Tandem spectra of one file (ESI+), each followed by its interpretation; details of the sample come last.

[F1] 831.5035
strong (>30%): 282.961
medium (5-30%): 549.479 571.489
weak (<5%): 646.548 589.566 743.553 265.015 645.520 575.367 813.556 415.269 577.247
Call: Ion formula probably C41H77NaO13P+. A better scan would help confirm this. Observed at 896 s.

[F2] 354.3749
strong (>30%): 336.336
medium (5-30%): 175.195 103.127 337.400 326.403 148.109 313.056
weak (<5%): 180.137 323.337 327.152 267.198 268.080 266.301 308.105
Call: Ion formula probably C23H48NO+. A better scan would help confirm this. Observed at 901 s.

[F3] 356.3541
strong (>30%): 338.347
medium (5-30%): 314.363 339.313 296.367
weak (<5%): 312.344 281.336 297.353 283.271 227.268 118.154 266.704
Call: The ion is C22H46NO2+. Observed at 903 s.

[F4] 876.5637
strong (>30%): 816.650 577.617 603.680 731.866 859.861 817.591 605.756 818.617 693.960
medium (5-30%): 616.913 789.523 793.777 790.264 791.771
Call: Ion formula probably C45H83NO13P+. Some main peaks are unassigned, so the spectrum may be mixed. Observed at 905 s.

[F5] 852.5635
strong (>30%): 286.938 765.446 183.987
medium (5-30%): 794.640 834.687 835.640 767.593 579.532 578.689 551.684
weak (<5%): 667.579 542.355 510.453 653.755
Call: Ion formula probably C43H83NO13P+. Some main peaks are unassigned, so the spectrum may be mixed. Observed at 908 s.

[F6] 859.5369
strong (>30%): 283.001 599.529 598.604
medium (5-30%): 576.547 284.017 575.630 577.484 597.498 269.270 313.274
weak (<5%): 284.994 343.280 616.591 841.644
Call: Ion formula probably C50H76NaO10+. A better scan would help confirm this. Observed at 909 s.

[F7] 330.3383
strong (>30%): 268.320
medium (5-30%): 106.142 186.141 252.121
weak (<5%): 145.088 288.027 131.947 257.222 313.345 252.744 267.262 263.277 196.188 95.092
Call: Ion formula probably C20H44NO2+. Observed at 910 s.

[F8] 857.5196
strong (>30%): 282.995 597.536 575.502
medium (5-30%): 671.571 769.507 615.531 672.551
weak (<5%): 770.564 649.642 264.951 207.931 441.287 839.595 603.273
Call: Ion formula probably C43H79NaO13P+. A better scan would help confirm this. Observed at 911 s.

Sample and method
Sample origin: Homo sapiens
MS platform: LTQ Orbitrap Velos
Run details: treatment: viral protein NSP6 plasmid; time: 48 h; strain: HEK293T; material: cells
Dataset: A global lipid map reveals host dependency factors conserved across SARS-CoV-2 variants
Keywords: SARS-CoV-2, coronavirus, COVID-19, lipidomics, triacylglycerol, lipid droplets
